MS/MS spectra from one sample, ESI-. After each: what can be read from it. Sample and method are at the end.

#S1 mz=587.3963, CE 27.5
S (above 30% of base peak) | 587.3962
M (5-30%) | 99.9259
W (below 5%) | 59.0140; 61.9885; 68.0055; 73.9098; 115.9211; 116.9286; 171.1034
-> By mass alone: 171.1034 C9H15O3-, 59.0140 C2H3O2-. No confident formula. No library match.

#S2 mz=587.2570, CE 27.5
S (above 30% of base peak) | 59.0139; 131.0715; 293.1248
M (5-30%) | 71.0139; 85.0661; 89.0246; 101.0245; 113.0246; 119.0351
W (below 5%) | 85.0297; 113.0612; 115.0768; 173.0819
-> The ion at 293.1248 would be the monomer if this is a proton-bound dimer. By mass alone: 131.0715 C6H11O3-, 119.0351 C4H7O4-, 113.0246 C5H5O3-, 101.0245 C4H5O3-, 89.0246 C3H5O3-, 85.0661 C5H9O-, 71.0139 C3H3O2-, 59.0139 C2H3O2-. Often a marker: 89.0246 (lactate); isomers are possible. No confident formula. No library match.

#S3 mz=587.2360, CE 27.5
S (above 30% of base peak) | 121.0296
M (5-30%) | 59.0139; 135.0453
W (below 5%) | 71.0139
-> By mass alone: 59.0139 C2H3O2-. Ranked ion formulas (unconfirmed): C27H39O14-, score 0.48. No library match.

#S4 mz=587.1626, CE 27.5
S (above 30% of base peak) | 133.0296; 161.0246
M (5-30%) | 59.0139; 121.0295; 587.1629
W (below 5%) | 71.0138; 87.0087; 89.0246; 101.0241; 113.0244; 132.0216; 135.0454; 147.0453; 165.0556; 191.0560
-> Best ion formula, uncertain: C25H31O16-.
Annotated peaks: 59.0139: C2H3O2-; 71.0138: C3H3O2-; 121.0295: C7H5O2-; 133.0296: C8H5O2-; 161.0246: C9H5O3-; 587.1629: C25H31O16- (precursor)

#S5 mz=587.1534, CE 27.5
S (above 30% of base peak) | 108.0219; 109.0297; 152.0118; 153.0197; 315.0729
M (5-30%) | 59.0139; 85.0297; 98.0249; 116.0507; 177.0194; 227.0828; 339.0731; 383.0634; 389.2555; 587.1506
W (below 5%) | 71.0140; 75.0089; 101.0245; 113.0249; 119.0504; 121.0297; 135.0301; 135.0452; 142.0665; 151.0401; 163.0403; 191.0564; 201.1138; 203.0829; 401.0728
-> Best ion formula, uncertain: C26H32ClO13-.
Annotated peaks: 59.0139: C2H3O2-; 71.0140: C3H3O2-; 85.0297: C4H5O2-; 108.0219: C6H4O2-•; 109.0297: C6H5O2-; 119.0504: C8H7O-; 121.0297: C7H5O2-; 152.0118: C7H4O4-•; 153.0197: C7H5O4-; 163.0403: C9H7O3-; 177.0194: C9H5O4-; 201.1138: C10H17O4-; 315.0729: C13H15O9-; 339.0731: C15H15O9-; 383.0634: C16H15O11-; 587.1506: C26H32ClO13- (precursor)

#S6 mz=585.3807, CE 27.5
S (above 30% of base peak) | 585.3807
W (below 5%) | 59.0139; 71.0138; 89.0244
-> Best ion formula, uncertain: C35H53O7-.
Annotated peaks: 59.0139: C2H3O2-; 71.0138: C3H3O2-; 89.0244: C3H5O3-; 585.3807: C35H53O7- (precursor)

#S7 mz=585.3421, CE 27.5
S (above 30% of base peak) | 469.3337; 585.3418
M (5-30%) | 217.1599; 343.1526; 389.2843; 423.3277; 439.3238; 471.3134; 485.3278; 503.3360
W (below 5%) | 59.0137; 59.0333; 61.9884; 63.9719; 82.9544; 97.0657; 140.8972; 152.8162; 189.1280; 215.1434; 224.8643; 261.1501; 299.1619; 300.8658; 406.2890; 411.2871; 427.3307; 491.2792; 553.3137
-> Best ion formula, uncertain: C34H49O8-.
Ranked candidates for C34H50O8 [M-H]-: CC1(C(=O)O)CCC2(C)CCC3(C)C(=CC(=O)C4C5(C)CCC(OC(=O)COCC(=O)O)C(C)(C)C5CCC43C)C2C1: 21%; not listed: 79%
Annotated peaks: 59.0137: C2H3O2-; 217.1599: C15H21O-; 261.1501: C16H21O3-; 389.2843: C28H37O-; 423.3277: C29H43O2-; 439.3238: C29H43O3-; 469.3337: C30H45O4-; 471.3134: C29H43O5-; 485.3278: C30H45O5-; 585.3418: C34H49O8- (precursor)

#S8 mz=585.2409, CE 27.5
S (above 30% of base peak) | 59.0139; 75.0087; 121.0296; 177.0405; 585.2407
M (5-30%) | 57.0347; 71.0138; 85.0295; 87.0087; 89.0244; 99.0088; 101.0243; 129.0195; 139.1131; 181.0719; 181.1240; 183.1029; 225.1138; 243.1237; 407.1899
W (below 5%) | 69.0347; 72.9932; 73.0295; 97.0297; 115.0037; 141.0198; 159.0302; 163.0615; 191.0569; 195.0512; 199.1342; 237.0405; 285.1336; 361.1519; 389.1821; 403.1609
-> By mass alone: 163.0615 C6H11O5-, 159.0302 C6H7O5-, 141.0198 C6H5O4-, 139.1131 C9H15O-, 129.0195 C5H5O4-, 115.0037 C4H3O4-, 101.0243 C4H5O3-, 99.0088 C4H3O3-, 97.0297 C5H5O2-, 89.0244 C3H5O3-, 87.0087 C3H3O3-, 85.0295 C4H5O2-, 75.0087 C2H3O3-, 73.0295 C3H5O2-, 72.9932 C2HO3-, 71.0138 C3H3O2-, 69.0347 C4H5O-, 59.0139 C2H3O2-, 57.0347 C3H5O-. No confident formula. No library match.

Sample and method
Source given for the study: Prunus persica
MS platform: Q Exactive
Dataset: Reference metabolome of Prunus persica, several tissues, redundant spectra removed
